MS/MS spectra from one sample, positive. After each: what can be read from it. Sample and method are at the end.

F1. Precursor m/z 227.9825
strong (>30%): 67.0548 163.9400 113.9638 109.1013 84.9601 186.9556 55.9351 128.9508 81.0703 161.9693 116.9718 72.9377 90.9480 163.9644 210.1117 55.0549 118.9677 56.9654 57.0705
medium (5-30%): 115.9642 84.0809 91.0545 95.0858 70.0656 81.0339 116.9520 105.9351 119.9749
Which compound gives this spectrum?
Likely iron adduct ion: FeC6H8N2O4+. RT 6.1 min.

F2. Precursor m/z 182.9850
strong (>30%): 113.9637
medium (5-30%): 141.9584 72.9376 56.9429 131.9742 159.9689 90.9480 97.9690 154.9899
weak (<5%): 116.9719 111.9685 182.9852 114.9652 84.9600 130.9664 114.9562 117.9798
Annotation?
Reads as inorganic or metal-containing ion. RT 6.2 min.

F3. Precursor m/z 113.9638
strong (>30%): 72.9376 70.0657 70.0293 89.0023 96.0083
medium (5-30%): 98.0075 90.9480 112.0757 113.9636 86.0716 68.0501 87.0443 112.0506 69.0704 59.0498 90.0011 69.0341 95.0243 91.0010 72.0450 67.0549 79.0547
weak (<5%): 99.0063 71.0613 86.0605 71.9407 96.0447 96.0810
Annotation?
Likely iron adduct ion: FeC2H4NO+. This scan alone may not settle the call. RT 6.2 min.

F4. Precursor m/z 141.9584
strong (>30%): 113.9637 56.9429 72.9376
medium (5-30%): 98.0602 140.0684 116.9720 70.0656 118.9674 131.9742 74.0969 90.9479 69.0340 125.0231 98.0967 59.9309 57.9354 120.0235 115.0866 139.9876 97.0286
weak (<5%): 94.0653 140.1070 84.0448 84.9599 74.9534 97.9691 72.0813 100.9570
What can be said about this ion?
Likely iron adduct ion: FeC3H4NO2+. RT 6.2 min.

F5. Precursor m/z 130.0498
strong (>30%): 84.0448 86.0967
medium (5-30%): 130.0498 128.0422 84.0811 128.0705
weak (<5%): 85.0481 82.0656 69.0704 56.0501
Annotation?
Likely Pyroglutamic acid, O=C1CCC(C(=O)O)N1 or a close isomer (C5H7NO3, [M+H]+). RT 6.2 min.
Assigned peaks: 130.0498 C5H8NO3+ (precursor); 84.0448 C4H6NO+ (CH2O2 lost)
Candidates for C5H7NO3 [M+H]+, with the chance of each: 0.41 Pyroglutamic acid, O=C1CCC(C(=O)O)N1; 0.03 4-hydroxy-2,3-dihydro-1H-pyrrole-2-carboxylic acid, O=C(O)C1CC(O)=CN1; 0.56 something else

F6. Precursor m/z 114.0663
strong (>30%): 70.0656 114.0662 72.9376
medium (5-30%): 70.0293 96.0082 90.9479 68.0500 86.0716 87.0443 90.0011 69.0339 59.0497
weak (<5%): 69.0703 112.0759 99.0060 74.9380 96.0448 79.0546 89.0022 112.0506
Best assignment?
Tentative composition C4H8N3O+. RT 6.2 min.

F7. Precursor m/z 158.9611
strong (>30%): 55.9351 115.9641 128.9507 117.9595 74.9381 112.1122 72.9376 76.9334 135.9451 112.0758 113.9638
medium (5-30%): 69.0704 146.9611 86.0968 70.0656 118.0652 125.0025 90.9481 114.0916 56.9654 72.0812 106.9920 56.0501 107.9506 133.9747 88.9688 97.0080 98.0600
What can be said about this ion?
Reads as inorganic or metal-containing ion. RT 6.2 min.

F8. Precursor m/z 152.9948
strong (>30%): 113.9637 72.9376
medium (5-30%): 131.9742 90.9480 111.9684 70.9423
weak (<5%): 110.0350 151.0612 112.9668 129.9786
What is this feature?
Reads as inorganic or metal-containing ion. RT 6.2 min.

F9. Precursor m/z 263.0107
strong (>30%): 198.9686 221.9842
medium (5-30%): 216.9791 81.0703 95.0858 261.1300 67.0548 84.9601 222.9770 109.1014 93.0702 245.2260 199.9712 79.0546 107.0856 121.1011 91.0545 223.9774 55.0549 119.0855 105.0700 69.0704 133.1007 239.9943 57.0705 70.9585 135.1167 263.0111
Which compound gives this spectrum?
Likely iron adduct ion: FeC10H11N2O3+. RT 6.2 min.

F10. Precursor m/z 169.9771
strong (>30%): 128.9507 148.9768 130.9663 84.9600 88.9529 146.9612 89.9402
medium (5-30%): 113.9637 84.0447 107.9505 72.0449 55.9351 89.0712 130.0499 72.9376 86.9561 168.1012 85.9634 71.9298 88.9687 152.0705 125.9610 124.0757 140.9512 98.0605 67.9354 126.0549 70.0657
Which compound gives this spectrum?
Reads as inorganic or metal-containing ion. RT 6.2 min.

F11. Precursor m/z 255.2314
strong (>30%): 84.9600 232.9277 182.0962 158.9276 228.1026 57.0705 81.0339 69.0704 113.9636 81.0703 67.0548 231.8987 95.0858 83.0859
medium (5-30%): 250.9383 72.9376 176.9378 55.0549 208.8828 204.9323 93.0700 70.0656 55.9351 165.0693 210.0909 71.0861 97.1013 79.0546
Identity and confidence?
By mass alone: 97.1013 C7H13+, 95.0858 C7H11+, 83.0859 C6H11+, 81.0703 C6H9+, 71.0861 C5H11+, 69.0704 C5H9+, 67.0548 C5H7+, 57.0705 C4H9+, 55.0549 C4H7+. RT 6.2 min.

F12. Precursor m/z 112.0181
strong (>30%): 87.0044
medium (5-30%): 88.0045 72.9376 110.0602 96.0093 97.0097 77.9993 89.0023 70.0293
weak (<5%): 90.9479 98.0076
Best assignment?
Unassigned. RT 6.2 min.

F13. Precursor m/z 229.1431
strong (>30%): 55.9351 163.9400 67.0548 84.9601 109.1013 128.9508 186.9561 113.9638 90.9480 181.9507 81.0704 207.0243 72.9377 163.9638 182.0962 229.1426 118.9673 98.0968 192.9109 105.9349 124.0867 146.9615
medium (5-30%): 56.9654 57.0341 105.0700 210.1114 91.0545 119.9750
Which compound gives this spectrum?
By mass alone: 124.0867 C6H10N3+, 109.1013 C8H13+, 98.0968 C6H12N+, 81.0704 C6H9+, 67.0548 C5H7+, 57.0341 C3H5O+. RT 6.2 min.

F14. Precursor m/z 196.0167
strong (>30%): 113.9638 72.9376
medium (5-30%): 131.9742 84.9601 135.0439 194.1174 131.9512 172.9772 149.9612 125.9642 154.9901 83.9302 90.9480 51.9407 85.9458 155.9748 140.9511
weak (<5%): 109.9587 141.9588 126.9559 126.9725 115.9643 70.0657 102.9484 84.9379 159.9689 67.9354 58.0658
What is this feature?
Reads as inorganic or metal-containing ion. RT 6.2 min.

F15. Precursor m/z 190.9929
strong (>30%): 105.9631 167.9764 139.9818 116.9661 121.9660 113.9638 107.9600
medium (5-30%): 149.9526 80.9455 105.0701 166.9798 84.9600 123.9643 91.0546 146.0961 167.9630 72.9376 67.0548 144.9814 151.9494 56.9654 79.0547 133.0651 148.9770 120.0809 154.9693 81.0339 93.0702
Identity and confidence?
Reads as inorganic or metal-containing ion. RT 6.2 min.

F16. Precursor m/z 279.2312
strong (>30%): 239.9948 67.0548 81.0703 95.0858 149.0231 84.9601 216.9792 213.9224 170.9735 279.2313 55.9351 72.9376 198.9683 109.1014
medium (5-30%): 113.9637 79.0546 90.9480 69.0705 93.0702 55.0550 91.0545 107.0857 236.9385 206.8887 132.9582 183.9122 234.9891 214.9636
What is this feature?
Ion formula C18H31O2+; adduct and structure open. Some main peaks are unassigned, so the spectrum may be mixed. RT 6.2 min.

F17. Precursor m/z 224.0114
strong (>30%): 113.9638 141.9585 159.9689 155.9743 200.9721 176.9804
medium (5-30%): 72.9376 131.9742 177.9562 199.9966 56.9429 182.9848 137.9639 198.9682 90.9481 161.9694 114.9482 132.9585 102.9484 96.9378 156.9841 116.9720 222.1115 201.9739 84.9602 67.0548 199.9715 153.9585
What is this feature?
Reads as inorganic or metal-containing ion. RT 6.2 min.

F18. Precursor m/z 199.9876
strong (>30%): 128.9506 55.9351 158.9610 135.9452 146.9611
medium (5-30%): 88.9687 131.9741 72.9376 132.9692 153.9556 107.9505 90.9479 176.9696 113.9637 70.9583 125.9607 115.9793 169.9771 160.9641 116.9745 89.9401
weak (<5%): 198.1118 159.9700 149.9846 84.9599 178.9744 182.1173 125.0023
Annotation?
Reads as inorganic or metal-containing ion. RT 6.2 min.

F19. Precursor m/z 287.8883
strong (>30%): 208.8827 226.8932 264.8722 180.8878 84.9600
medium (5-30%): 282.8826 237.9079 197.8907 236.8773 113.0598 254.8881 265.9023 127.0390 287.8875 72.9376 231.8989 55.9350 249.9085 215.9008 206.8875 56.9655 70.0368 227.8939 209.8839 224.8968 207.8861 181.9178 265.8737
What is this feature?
Reads as inorganic or metal-containing ion. RT 6.2 min.

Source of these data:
Organism: Mus musculus
Instrument: Q Exactive Plus
This injection: time: 17 days after infection; health: acute Chagas disease; treatment: infected, benznidazole; strain: C3H/HeJ; method: C8 column, positive mode, Q Exactive Plus; material: oesophagus
Title: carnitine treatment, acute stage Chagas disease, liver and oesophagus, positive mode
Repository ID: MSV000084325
